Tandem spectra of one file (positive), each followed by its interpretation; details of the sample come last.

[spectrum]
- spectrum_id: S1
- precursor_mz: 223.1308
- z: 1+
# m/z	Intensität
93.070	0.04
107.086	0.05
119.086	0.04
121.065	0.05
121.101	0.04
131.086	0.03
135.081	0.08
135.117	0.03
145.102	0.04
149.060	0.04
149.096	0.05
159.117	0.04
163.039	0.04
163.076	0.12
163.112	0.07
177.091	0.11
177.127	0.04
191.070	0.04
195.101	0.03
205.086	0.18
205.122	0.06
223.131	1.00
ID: Ion formula probably C11H20NaO3+. The call may need more than this one scan. RT 4.0 min.

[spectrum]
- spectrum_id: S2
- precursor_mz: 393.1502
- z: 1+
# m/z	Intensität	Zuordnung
135.081	0.21	C9H11O+
199.112	0.22	C14H15O+
213.092	0.23	C14H13O2+
227.107	0.23	C15H15O2+
241.123	0.26	C16H17O2+
245.118	0.20	C15H17O3+
255.101	0.25	C14H16NaO3+
255.139	0.23	C17H19O2+
269.119	0.26	C17H17O3+
269.153	0.21	C16H22NaO2+
273.111	0.21	C14H18NaO4+
287.129	0.24	C17H19O4+
297.114	0.21	C18H17O4+ loss of H9NaO4
297.150	0.26
301.144	0.20	C18H21O4+ loss of H5NaO4
315.123	0.32
315.160	0.32
343.155	0.21
357.170	0.21
361.131	0.25
375.185	0.29
393.153	1.00	C18H26NaO8+ (precursor)
ID: Likely formula C18H26O8 ([M+Na]+, ion C18H26NaO8+). Another ion of the same compound would help confirm this. RT 4.1 min.

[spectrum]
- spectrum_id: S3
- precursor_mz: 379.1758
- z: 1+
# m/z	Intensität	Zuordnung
135.081	0.36	C9H11O+
163.076	0.37	C10H11O2+
199.112	0.48	C14H15O+
213.092	0.39	C14H13O2+
227.106	0.44	C15H15O2+
241.122	0.41
255.139	0.53	C17H19O2+
259.098	0.39	C15H15O4+
259.132	0.48
273.114	0.42	C16H17O4+
283.107	0.75
283.135	0.40	C18H19O3+ loss of C2H8O4
287.135	0.53
301.108	0.47	C17H17O5+ loss of C3H10O2
301.144	0.73	C18H21O4+ loss of C2H6O3
315.130	0.48
319.119	0.37	C17H19O6+ loss of C3H8O
329.140	0.42	C19H21O5+ loss of CH6O2
347.113	0.43
347.155	0.57
361.165	0.70	C20H25O6+ loss of H2O
379.175	1.00	C20H27O7+ (precursor)
ID: Likely formula C20H26O7 ([M+H]+, ion C20H27O7+). RT 4.1 min.

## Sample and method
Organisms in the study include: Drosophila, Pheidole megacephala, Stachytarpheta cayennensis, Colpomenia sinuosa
MS platform: Q Exactive
Sample metadata: material: seawater dissolved organic matter; latitude and longitude as deposited: 21.64 N, 158.05 W; method: C18 reverse phase, positive mode, Q Exactive; extract: methanol (100%)
Dataset: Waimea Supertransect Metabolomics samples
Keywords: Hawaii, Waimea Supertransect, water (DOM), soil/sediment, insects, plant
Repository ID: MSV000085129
